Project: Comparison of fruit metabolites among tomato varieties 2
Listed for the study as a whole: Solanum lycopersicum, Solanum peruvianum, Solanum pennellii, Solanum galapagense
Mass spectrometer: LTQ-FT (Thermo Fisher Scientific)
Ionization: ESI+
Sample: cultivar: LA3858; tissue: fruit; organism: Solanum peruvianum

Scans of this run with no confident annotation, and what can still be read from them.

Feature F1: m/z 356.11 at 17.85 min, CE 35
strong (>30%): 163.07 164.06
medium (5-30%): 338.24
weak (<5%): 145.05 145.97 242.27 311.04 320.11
[M+H]+ of C16H18O9; a weak lead is Chlorogenic Acid, O=C(C=Cc1ccc(O)c(O)c1)OC1CC(O)(C(=O)O)CC(O)C1O or something close to it. What was isolated is the M+1 isotope of that ion.

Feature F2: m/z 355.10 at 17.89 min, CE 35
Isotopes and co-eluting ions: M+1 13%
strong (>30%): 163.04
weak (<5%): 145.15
[M+H]+ of C16H18O9; probably Chlorogenic Acid, O=C(C=Cc1ccc(O)c(O)c1)OC1CC(O)(C(=O)O)CC(O)C1O or a near isomer. A better scan would help confirm this.
Chance of each structure for C16H18O9 [M+H]+: Chlorogenic Acid, O=C(C=Cc1ccc(O)c(O)c1)OC1CC(O)(C(=O)O)CC(O)C1O, p=43%; Cryptochlorogenic acid, O=C(C=Cc1ccc(O)c(O)c1)OC1C(O)CC(O)(C(=O)O)CC1O, p=10%; 1-Caffeoylquinic acid, O=C(C=Cc1ccc(O)c(O)c1)OC1(C(=O)O)CC(O)C(O)C(O)C1, p=8%; O=C(C=Cc1ccc(O)c(O)c1)OC1CC(O)C(C(=O)O)C(O)C1O, p=3%; O=C(C=Cc1ccc(O)c(O)c1)OC(=O)C1(O)CC(O)C(O)C(O)C1, p=3%; not listed, p=33%

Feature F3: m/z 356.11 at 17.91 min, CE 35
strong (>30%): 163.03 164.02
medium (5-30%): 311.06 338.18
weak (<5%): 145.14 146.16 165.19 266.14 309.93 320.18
Tentative composition C16H19O9+. What was isolated is the M+1 isotope of that ion.

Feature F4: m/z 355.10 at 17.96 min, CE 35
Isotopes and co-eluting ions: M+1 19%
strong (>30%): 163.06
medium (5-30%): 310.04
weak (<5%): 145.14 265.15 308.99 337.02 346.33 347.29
[M+H]+ of C16H18O9; probably Chlorogenic Acid, O=C(C=Cc1ccc(O)c(O)c1)OC1CC(O)(C(=O)O)CC(O)C1O or a near isomer. A better scan would help confirm this.
Chance of each structure for C16H18O9 [M+H]+: Chlorogenic Acid, O=C(C=Cc1ccc(O)c(O)c1)OC1CC(O)(C(=O)O)CC(O)C1O, p=43%; Cryptochlorogenic acid, O=C(C=Cc1ccc(O)c(O)c1)OC1C(O)CC(O)(C(=O)O)CC1O, p=10%; 1-Caffeoylquinic acid, O=C(C=Cc1ccc(O)c(O)c1)OC1(C(=O)O)CC(O)C(O)C(O)C1, p=8%; O=C(C=Cc1ccc(O)c(O)c1)OC1CC(O)C(C(=O)O)C(O)C1O, p=3%; O=C(C=Cc1ccc(O)c(O)c1)OC(=O)C1(O)CC(O)C(O)C(O)C1, p=3%; not listed, p=33%

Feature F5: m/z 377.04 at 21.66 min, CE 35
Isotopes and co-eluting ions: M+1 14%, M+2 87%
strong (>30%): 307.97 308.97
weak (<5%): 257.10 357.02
Reads as inorganic or metal-containing ion.

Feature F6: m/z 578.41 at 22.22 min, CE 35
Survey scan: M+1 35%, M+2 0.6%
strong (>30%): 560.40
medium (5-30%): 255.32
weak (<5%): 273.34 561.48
Tentative composition C30H62NO5P2+.

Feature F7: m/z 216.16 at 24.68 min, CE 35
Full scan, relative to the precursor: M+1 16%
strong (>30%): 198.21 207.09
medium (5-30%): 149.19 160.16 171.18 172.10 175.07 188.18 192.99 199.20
Tentative composition C11H22NO3+. A better scan would help confirm this.

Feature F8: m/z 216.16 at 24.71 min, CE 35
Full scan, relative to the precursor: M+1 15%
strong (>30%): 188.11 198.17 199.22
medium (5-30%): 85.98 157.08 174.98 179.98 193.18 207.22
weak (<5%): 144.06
Tentative composition C11H22NO3+. A better scan would help confirm this.
